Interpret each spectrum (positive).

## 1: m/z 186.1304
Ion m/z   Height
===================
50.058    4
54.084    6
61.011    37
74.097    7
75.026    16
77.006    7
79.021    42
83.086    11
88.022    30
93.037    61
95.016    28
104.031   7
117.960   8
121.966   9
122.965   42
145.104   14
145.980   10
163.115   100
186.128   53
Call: Not annotated. RT 2.2 min.

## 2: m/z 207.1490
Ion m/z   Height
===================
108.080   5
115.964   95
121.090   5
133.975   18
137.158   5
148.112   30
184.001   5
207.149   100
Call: No confident match or formula. RT 2.7 min.

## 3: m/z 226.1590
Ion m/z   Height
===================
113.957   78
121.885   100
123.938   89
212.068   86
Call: Tentative composition C16H20N+. This scan alone may not settle the call. Much of the strong signal is not assigned to this ion. RT 2.8 min.

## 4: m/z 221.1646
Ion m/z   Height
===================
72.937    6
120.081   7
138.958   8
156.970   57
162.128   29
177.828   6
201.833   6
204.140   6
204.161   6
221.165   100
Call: Tentative composition C13H21N2O+. The call may need more than this one scan. RT 3.1 min.

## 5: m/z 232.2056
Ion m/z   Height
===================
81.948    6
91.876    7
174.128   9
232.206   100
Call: C16H26N+; most likely C16H25N as [M+H]+. No structure assigned. RT 4.6 min.

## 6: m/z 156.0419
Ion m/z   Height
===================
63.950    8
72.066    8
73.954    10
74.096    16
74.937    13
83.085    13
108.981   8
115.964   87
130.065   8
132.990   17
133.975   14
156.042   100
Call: Likely inorganic or metal-containing ion. RT 5.0 min.

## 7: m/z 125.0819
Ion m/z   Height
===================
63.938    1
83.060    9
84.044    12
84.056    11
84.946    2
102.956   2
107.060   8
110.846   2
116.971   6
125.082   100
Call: Tentative composition C5H9N4+. RT 5.2 min.

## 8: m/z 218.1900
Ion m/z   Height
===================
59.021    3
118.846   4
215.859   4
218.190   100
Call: Tentative composition C15H24N+. RT 5.4 min.

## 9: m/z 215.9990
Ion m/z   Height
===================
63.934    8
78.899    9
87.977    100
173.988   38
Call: Likely inorganic or metal-containing ion. RT 5.6 min.

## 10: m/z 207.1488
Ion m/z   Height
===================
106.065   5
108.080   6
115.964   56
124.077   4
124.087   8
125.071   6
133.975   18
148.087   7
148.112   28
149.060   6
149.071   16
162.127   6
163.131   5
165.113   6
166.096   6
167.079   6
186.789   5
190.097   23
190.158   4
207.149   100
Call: Mass differences fit CH3NO to 162.127. RT 5.7 min.

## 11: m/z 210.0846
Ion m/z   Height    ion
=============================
82.027    8         C2H5NNaO+
108.042   16        C4H7NNaO+
112.923   7
123.117   8
125.068   14        C4H10N2NaO+ (C3H3NO2 lost)
128.950   40
146.960   25
150.067   15        C7H8N3O+ (H5NaO2 lost)
150.102   9
151.048   100       C5H8N2NaO2+ (C2H5NO lost)
152.006   8         C3H3N3NaO3+ (C4H10 lost)
168.076   11        C7H10N3O2+ (H3NaO lost)
170.029   9
203.206   9
210.084   18        C7H13N3NaO3+ (precursor)
Call: Tentative composition C7H13N3NaO3+. RT 5.8 min.

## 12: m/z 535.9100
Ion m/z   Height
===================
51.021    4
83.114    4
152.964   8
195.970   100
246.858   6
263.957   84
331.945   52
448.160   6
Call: Likely inorganic or metal-containing ion. RT 5.8 min.

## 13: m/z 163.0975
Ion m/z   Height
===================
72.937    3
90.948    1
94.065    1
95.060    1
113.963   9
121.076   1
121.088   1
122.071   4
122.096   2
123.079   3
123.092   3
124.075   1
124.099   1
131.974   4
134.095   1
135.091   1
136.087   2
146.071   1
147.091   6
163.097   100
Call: Tentative composition C8H11N4+. RT 5.8 min.

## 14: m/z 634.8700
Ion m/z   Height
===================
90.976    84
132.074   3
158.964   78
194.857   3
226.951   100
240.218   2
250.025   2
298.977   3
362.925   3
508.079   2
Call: Likely inorganic or metal-containing ion. RT 5.9 min.

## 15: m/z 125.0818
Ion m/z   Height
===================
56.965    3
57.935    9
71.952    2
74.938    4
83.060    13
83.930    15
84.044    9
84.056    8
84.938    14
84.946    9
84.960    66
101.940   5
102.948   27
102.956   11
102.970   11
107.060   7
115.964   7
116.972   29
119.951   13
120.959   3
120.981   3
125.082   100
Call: Tentative composition C5H9N4+. RT 6.1 min.

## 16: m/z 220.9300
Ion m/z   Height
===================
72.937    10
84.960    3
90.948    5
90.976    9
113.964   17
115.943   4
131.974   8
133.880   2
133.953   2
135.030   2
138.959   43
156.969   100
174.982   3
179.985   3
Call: Likely inorganic or metal-containing ion. RT 6.4 min.

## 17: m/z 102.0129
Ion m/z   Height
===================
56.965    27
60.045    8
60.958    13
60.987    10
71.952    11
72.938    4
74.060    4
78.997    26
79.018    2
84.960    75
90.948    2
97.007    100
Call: Likely inorganic or metal-containing ion. RT 6.6 min.

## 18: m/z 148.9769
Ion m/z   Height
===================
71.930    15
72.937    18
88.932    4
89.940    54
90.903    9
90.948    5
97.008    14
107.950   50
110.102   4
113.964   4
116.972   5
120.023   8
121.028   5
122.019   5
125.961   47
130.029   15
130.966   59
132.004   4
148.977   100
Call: Likely inorganic or metal-containing ion. RT 8.6 min.

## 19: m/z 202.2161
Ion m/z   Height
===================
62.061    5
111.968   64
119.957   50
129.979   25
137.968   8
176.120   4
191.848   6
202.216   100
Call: Likely inorganic or metal-containing ion. RT 10.2 min.

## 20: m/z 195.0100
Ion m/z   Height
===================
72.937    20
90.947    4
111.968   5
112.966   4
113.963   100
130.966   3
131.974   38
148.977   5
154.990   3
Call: Likely inorganic or metal-containing ion. RT 10.4 min.

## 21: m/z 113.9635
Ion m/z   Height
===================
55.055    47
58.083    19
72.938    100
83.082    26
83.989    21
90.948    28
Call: Likely inorganic or metal-containing ion. RT 11.3 min.

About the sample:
Mass spectrometer: Q Exactive
Run type: blank
Method: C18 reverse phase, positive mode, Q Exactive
Dataset: CMI - SEED - Cecum Metabolomics
Repository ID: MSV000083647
